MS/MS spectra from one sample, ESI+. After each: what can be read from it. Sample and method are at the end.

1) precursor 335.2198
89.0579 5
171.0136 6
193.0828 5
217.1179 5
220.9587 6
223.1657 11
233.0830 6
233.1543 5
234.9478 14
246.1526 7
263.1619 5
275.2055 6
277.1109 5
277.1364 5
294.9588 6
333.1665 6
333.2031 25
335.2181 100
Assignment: Low-mass fragments fit 89.0579 C4H9O2+. Possible markers: 89.0579 (polyethylene glycol unit). RT 4.1 min.

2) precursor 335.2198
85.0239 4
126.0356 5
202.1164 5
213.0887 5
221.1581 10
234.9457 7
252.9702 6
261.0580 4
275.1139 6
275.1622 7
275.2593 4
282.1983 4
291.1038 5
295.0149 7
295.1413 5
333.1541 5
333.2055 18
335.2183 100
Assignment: Unknown. RT 4.0 min.

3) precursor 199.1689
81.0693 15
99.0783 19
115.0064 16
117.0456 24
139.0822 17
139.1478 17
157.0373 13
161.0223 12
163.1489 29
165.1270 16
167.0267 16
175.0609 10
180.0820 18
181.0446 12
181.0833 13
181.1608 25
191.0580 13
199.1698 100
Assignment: Ion C12H23O2+, likely [M+H]+ of C12H22O2; structure open. RT 4.0 min.

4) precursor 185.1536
93.0723 6
95.0848 8 C7H11+ loss of C4H10O2
97.0654 8 C6H9O+ loss of C5H12O
97.1000 4 C7H13+ loss of C4H8O2
99.0802 4 C6H11O+ loss of C5H10O
109.1037 14
109.1249 4
111.0802 4 C7H11O+ loss of C4H10O
127.1139 7
149.1333 36 C11H17+ loss of 2 H2O
162.0189 6
163.0450 1
167.0632 5
167.1435 51 C11H19O+ loss of H2O
168.1587 6
169.1581 10
181.0369 3
185.1532 100 C11H21O2+ precursor
Assignment: Tentatively gamma-Undecalactone, CCCCCCCC1CCC(=O)O1 or a related isomer (C11H20O2, [M+H]+). Class: Lactones. RT 4.0 min.
Candidates for C11H20O2 [M+H]+, with the chance of each: delta-Undecalactone, CCCCCCC1CCCC(=O)O1 (0.30); CCCCCCC1(C)CCC(=O)O1 (0.14); 9-propyloxonan-2-one, CCCC1CCCCCCC(=O)O1 (0.04); gamma-Undecalactone, CCCCCCCC1CCC(=O)O1 (0.04); 9-Methyldecano-4-lactone, CC(C)CCCCC1CCC(=O)O1 (0.04); none of these (0.44)

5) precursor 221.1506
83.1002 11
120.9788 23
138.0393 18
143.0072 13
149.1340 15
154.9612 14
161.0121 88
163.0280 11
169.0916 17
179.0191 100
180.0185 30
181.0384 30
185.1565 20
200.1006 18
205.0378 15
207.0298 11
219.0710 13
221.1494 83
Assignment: The ion is C12H22NaO2+. This ion alone may not settle the call. Much of the strong signal is not assigned to this ion. RT 4.0 min.

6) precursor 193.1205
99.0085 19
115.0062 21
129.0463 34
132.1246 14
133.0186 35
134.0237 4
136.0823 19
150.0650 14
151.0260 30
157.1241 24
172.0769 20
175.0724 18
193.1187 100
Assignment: The ion is C10H18NaO2+. This ion alone may not settle the call. RT 4.0 min.

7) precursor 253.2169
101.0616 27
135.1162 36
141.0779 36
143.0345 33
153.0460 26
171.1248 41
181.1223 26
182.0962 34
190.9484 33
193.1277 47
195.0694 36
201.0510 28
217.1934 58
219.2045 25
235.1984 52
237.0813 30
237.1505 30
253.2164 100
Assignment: Ion formula probably C16H29O2+. Much of the strong signal is not assigned to this ion. RT 4.0 min.

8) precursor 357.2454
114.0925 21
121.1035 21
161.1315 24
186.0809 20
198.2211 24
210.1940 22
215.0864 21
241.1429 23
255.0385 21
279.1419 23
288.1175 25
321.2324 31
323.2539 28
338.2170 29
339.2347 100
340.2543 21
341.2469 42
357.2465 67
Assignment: Ion formula probably C23H33O3+. Much of the strong signal is not assigned to this ion. RT 4.1 min.

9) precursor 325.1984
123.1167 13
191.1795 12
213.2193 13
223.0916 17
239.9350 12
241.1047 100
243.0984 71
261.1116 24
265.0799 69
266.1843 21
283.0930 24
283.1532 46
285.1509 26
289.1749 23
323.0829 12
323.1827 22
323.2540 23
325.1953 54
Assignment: Neutral losses: 2 H2O to 289.1749, C3H6 to 283.1532. RT 4.0 min.

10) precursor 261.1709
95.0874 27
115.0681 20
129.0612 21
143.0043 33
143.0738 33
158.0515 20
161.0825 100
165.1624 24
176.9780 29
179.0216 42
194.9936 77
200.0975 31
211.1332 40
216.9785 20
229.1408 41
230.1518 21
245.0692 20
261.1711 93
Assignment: Low-mass fragments fit 95.0874 C7H11+. RT 4.0 min.

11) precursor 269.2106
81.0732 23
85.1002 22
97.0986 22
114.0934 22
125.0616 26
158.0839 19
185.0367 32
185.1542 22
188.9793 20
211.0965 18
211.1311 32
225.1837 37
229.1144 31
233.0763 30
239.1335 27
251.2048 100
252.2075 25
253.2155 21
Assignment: Ion formula probably C16H29O3+. Much of the strong signal is not assigned to this ion. RT 4.0 min.

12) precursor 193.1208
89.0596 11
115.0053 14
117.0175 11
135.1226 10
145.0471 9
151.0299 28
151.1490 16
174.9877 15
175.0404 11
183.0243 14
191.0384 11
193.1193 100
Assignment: The ion is C10H18NaO2+. This ion alone may not settle the call. RT 4.0 min.

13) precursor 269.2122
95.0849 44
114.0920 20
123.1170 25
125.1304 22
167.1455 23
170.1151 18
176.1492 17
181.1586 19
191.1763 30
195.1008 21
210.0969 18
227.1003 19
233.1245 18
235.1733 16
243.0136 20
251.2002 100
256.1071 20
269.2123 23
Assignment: Ion formula probably C16H29O3+. RT 4.1 min.

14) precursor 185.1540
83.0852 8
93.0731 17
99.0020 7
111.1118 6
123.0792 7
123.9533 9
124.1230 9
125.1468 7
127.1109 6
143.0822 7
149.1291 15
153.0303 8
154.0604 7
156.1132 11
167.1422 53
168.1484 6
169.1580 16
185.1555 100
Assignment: Ion C11H21O2+, likely [M+H]+ of C11H20O2; structure open. RT 4.0 min.

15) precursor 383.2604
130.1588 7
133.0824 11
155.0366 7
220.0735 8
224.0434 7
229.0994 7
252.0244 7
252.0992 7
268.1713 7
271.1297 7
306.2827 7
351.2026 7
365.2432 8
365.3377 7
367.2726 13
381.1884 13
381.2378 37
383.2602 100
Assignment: Low-mass fragments fit 130.1588 C8H20N+. RT 4.0 min.

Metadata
MS platform: maXis
Method: C18 reverse phase, ESI positive, maXis
Run type: blank
Title: Shiseido skin samples
Accession: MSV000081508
